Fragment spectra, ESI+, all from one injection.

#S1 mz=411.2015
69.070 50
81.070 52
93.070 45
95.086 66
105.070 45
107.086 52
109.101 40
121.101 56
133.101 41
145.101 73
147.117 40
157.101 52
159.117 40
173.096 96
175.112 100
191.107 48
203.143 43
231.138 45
Fragments with one fitting formula: 157.101 C12H13+, 109.101 C8H13+, 107.086 C8H11+, 105.070 C8H9+, 95.086 C7H11+, 93.070 C7H9+, 81.070 C6H9+, 69.070 C5H9+. tR 336 s.

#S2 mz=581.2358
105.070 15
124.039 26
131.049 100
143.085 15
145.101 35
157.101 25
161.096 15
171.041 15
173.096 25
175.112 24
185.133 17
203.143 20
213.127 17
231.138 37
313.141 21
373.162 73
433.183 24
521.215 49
Fragments with one fitting formula: 157.101 C12H13+, 143.085 C11H11+, 105.070 C8H9+. tR 336 s.

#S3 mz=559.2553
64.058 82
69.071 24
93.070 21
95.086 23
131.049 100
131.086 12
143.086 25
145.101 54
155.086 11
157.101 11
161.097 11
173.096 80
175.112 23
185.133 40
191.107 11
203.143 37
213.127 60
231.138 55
Fragments with one fitting formula: 157.101 C12H13+, 155.086 C12H11+, 143.086 C11H11+, 131.086 C10H11+, 95.086 C7H11+, 93.070 C7H9+, 69.071 C5H9+. tR 338 s.

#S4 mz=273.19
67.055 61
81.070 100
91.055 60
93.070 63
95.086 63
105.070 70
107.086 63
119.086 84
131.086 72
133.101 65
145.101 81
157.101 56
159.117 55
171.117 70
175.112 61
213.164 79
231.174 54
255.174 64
Fragments with one fitting formula: 95.086 C7H11+, 81.070 C6H9+, 67.055 C5H7+. tR 333 s.

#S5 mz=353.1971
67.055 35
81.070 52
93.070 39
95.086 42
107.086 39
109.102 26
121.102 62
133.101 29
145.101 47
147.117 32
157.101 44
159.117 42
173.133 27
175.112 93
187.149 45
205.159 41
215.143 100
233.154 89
Fragments with one fitting formula: 173.133 C13H17+, 157.101 C12H13+, 109.102 C8H13+, 107.086 C8H11+, 95.086 C7H11+, 93.070 C7H9+, 81.070 C6H9+, 67.055 C5H7+. tR 330 s.

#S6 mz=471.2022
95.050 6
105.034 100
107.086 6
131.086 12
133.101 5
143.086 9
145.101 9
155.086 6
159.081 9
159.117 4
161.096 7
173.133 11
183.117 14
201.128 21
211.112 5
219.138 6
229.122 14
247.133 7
Fragments with one fitting formula: 173.133 C13H17+, 155.086 C12H11+, 143.086 C11H11+, 131.086 C10H11+, 107.086 C8H11+. tR 331 s.

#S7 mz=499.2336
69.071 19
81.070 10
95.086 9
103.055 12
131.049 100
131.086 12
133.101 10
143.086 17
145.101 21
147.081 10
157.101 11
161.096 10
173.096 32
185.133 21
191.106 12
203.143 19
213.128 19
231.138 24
Fragments with one fitting formula: 157.101 C12H13+, 143.086 C11H11+, 131.086 C10H11+, 103.055 C8H7+, 95.086 C7H11+, 81.070 C6H9+, 69.071 C5H9+. tR 339 s.

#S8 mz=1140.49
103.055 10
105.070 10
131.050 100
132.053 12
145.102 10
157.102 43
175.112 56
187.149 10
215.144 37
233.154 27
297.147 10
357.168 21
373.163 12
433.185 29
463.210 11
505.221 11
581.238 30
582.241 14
Fragments with one fitting formula: 157.102 C12H13+, 105.070 C8H9+, 103.055 C8H7+. tR 330 s.

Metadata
Source: Euphorbiaceae
Instrument: Q-Exactive Plus
Study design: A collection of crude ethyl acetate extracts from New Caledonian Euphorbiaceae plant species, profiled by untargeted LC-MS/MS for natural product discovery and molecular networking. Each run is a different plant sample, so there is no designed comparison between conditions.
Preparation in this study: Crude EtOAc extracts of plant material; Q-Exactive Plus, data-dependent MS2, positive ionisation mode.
This injection: material: plant crude extract; setting: New Caledonia; method: Q-Exactive Plus, ddMS2, positive mode; extract: ethyl acetate
Project: New Caledonian Euphorbiaceae part1
